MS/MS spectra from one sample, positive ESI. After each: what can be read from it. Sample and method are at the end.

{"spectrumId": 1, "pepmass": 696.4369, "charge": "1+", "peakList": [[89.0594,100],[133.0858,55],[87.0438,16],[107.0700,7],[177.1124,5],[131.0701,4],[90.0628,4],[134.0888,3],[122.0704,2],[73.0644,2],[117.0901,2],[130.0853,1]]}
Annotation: Likely HO-PEG15-OH, OCCOCCOCCOCCOCCOCCOCCOCCOCCOCCOCCOCCOCCOCCOCCO (C30H62O16, [M+NH4]+). Estimated probability 0.89. tR 6.7 min.
Assigned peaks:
87.0438 C4H7O2+
89.0594 C4H9O2+ from *CCOCCO
107.0700 C4H11O3+ from *OCCOCCO
131.0701 C6H11O3+
133.0858 C6H13O3+ from *CCOCCOCCO
177.1124 C8H17O4+ from *CCOCCOCCOCCO
Chance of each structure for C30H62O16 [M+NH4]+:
HO-PEG15-OH, OCCOCCOCCOCCOCCOCCOCCOCCOCCOCCOCCOCCOCCOCCOCCO: 89%
other: 11%

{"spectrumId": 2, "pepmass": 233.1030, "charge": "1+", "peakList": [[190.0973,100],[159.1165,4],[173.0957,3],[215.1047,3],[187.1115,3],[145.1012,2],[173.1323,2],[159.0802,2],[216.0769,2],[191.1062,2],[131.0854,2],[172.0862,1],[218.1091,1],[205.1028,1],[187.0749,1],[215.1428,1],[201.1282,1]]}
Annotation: Neutral losses: HNCO to 190.0973. Formula candidates: C11H13N4O2+ (score 0.95, explains 44%). If right, neutral C11H12N4O2, [M+H]+. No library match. tR 9.0 min.

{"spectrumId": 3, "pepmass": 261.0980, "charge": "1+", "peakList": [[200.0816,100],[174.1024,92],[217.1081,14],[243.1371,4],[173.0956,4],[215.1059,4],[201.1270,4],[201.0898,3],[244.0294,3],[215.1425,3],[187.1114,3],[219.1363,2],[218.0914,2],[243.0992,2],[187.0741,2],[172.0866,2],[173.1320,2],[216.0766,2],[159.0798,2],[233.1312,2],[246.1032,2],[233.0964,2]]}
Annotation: Ion C12H13N4O3+, likely [M+H]+ of C12H12N4O3; structure open. Estimated probability 0.76. tR 9.6 min.
Assigned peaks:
174.1024 C10H12N3+ (C2HNO3 lost)
200.0816 C11H10N3O+ (CH3NO2 lost)
217.1081 C11H13N4O+ (CO2 lost)

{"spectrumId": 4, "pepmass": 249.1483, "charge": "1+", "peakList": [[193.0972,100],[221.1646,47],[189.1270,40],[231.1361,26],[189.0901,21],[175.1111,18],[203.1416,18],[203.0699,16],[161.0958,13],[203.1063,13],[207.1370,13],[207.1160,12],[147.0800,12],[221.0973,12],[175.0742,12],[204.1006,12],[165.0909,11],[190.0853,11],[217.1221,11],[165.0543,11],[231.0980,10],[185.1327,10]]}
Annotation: Ion C15H21O3+, likely [M+H]+ of C15H20O3; structure open. tR 11.1 min.

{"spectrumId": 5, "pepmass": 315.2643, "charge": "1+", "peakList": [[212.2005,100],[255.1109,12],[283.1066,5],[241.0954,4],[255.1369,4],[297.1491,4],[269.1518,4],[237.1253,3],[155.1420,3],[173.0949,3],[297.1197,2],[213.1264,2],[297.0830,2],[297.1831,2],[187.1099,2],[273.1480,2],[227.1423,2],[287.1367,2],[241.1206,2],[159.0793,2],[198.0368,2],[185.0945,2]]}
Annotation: Likely 2-[3-(decanoylamino)propyl-dimethylazaniumyl]acetate, CCCCCCCCCC(=O)NCCC[N+](C)(C)CC(=O)[O-] (C17H34N2O3, [M+H]+). Estimated probability 0.71. tR 11.2 min.
Assigned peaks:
212.2005 C13H26NO+ from *CCCNC(=O)CCCCCCCCC
Chance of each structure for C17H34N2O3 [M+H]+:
2-[3-(decanoylamino)propyl-dimethylazaniumyl]acetate, CCCCCCCCCC(=O)NCCC[N+](C)(C)CC(=O)[O-]: 71%
other: 29%

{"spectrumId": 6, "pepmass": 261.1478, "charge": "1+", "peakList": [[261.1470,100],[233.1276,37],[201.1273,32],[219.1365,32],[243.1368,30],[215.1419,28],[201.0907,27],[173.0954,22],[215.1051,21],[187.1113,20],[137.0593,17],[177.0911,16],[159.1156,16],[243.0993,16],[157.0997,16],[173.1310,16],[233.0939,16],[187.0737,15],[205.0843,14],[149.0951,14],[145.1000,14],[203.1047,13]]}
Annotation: Composition C16H21O3+; not identified further. Estimated probability 1.00. tR 11.9 min.
Assigned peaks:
137.0593 C8H9O2+
145.1000 C11H13+
149.0951 C10H13O+
159.1156 C12H15+
173.0954 C12H13O+ (C4H8O2 lost)
177.0911 C11H13O2+ (C5H8O lost)
187.1113 C13H15O+ (C3H6O2 lost)
201.0907 C13H13O2+ (C3H8O lost)
201.1273 C14H17O+ (C2H4O2 lost)
215.1051 C14H15O2+ (C2H6O lost)
215.1419 C15H19O+ (CH2O2 lost)
219.1365 C14H19O2+ (C2H2O lost)
243.1368 C16H19O2+ (H2O lost)
261.1470 C16H21O3+ precursor

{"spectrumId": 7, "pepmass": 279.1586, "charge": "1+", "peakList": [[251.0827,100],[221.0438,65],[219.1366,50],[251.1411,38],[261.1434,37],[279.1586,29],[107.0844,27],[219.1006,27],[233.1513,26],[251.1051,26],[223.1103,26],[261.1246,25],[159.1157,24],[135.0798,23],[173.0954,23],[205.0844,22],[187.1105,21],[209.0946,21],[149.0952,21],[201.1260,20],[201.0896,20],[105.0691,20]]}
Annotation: Composition C16H23O4+; not identified further. tR 12.0 min.

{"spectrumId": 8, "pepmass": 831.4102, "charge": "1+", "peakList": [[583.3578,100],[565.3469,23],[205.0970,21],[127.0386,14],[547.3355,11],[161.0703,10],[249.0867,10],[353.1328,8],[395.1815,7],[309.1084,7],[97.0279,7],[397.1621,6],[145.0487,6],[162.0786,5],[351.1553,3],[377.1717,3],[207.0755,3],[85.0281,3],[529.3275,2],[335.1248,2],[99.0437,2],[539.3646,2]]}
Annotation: By mass alone: 127.0386 C6H7O3+, 97.0279 C5H5O2+. No confident formula. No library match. tR 12.8 min.

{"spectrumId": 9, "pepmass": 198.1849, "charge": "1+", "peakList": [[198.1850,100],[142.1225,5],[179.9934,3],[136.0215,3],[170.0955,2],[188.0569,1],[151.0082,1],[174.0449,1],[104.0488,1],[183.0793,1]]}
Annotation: Composition C12H24NO+; not identified further. tR 12.8 min.

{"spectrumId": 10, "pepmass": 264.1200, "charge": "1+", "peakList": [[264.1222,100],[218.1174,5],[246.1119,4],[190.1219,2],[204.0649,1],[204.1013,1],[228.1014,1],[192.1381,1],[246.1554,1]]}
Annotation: Ion C14H18NO4+, likely [M+H]+ of C14H17NO4; structure open. Estimated probability 0.72. tR 13.2 min.
Assigned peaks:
190.1219 C12H16NO+ (C2H2O3 lost)
192.1381 C12H18NO+ (C2O3 lost)
204.0649 C11H10NO3+ (C3H8O lost)
204.1013 C12H14NO2+ (C2H4O2 lost)
218.1174 C13H16NO2+ (CH2O2 lost)
228.1014 C14H14NO2+ (2 H2O lost)
246.1119 C14H16NO3+ (H2O lost)
264.1222 C14H18NO4+ precursor

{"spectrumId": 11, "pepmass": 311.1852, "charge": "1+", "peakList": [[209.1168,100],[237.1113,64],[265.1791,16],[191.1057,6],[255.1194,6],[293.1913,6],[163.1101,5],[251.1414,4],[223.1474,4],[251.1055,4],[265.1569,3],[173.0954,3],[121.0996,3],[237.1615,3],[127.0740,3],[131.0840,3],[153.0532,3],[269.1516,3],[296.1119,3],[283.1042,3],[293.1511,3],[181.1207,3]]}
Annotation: Ion C17H27O5+, likely [M+H]+ of C17H26O5; structure open. This scan alone may not settle the call. Estimated probability 0.76. tR 13.7 min.
Assigned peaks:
191.1057 C12H15O2+
209.1168 C12H17O3+
237.1113 C13H17O4+ (C4H10O lost)
265.1791 C16H25O3+ (CH2O2 lost)

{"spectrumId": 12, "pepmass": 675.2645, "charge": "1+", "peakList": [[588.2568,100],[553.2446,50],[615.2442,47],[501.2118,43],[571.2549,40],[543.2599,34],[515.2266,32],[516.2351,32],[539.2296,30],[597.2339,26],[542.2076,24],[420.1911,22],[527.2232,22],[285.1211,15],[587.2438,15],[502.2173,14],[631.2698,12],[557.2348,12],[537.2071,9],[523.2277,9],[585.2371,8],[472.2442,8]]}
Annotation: Neutral losses: C2H4O2 to 615.2442. No confident formula. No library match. tR 13.9 min.

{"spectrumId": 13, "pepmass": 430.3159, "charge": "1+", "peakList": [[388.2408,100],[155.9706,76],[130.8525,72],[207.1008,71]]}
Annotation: Tentative composition C23H44NO6+. This ion alone may not settle the call. tR 15.0 min.

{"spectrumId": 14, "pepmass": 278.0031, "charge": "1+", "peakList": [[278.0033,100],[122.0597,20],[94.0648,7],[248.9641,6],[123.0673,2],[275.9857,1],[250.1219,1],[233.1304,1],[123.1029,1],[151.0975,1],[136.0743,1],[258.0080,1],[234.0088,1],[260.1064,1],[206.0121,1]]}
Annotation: Formula candidates: C13H9ClNO2S+ (score 0.94, explains 56%). If right, neutral C13H8ClNO2S, [M+H]+. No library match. tR 15.8 min.

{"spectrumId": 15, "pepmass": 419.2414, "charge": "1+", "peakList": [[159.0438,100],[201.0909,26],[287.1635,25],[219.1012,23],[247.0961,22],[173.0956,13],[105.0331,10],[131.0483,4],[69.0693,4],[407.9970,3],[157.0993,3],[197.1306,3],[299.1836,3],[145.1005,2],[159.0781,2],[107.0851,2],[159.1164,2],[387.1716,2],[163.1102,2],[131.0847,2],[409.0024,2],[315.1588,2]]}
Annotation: Tentative composition C24H35O6+. Estimated probability 0.64. tR 16.0 min.
Assigned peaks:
105.0331 C7H5O+
131.0483 C9H7O+
159.0438 C10H7O2+
173.0956 C12H13O+
201.0909 C13H13O2+
219.1012 C13H15O3+
247.0961 C14H15O4+
287.1635 C18H23O3+

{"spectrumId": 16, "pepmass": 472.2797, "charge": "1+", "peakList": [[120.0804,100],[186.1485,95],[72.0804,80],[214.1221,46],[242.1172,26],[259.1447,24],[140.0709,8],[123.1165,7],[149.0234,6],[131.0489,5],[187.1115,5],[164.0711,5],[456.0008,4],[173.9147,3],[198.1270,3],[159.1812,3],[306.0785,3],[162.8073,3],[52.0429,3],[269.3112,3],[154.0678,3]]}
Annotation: By mass alone: 123.1165 C9H15+, 120.0804 C8H10N+, 72.0804 C4H10N+. Often a marker: 120.0804 (phenylalanine immonium); isomers are possible. No confident formula. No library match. tR 16.2 min.

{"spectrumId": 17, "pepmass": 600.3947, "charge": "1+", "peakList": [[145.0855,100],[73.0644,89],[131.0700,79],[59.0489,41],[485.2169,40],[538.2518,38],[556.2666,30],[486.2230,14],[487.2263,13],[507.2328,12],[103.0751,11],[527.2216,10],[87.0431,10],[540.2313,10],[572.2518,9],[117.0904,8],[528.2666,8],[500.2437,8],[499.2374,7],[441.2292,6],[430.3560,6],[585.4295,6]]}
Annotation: By mass alone: 145.0855 C7H13O3+, 131.0700 C6H11O3+, 117.0904 C6H13O2+, 103.0751 C5H11O2+, 73.0644 C4H9O+, 59.0489 C3H7O+. Formula candidates: C28H58NO12+ (score 0.34, explains 44%). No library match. tR 16.6 min.

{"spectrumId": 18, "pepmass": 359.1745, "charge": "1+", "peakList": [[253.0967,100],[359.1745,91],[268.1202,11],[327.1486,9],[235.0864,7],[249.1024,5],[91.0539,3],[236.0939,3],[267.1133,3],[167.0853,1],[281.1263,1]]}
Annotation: Ion C23H23N2O2+, likely [M+H]+ of C23H22N2O2; structure open. Estimated probability 0.88. tR 17.3 min.
Assigned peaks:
235.0864 C15H11N2O+
249.1024 C16H13N2O+
253.0967 C15H13N2O2+
268.1202 C16H16N2O2+•
327.1486 C22H19N2O+ (CH4O lost)
359.1745 C23H23N2O2+ precursor

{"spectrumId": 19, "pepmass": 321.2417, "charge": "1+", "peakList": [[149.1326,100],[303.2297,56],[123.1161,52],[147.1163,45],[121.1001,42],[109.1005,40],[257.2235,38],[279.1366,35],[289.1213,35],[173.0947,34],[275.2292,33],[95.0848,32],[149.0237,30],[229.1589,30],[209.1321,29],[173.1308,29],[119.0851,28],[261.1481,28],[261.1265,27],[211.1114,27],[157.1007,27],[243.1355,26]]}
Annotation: Ion C20H33O3+, likely [M+H]+ of C20H32O3; structure open. tR 18.2 min.

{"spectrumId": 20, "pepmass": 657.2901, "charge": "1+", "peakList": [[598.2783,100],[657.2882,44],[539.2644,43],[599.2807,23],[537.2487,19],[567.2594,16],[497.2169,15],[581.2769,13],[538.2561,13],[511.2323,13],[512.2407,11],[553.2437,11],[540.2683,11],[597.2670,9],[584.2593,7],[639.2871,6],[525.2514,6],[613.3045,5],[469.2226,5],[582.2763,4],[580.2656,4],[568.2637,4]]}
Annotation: Ion C36H41N4O8+, likely [M+H]+ of C36H40N4O8; structure open. tR 18.8 min.

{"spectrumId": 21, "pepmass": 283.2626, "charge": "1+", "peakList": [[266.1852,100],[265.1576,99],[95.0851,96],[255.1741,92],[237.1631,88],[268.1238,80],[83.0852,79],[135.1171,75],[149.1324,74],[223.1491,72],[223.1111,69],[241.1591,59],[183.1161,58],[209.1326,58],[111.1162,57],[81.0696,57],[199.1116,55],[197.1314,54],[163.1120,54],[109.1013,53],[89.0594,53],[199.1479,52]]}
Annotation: Tentative composition C18H35O2+. tR 19.5 min.

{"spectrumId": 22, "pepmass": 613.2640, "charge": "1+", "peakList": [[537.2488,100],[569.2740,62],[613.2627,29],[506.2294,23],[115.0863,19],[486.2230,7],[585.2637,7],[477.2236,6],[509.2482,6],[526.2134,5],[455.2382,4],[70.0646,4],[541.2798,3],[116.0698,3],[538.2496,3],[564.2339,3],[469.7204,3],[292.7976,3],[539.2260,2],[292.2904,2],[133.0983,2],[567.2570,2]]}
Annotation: Tentative composition C34H37N4O7+. Estimated probability 0.51. tR 19.5 min.
Assigned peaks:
115.0863 C5H11N2O+
486.2230 C25H32N3O7+
537.2488 C32H33N4O4+ (C2H4O3 lost)
569.2740 C33H37N4O5+ (CO2 lost)
613.2627 C34H37N4O7+ precursor

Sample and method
Source given for the study: environmental samples
Acquired on: Q Exactive
Preparation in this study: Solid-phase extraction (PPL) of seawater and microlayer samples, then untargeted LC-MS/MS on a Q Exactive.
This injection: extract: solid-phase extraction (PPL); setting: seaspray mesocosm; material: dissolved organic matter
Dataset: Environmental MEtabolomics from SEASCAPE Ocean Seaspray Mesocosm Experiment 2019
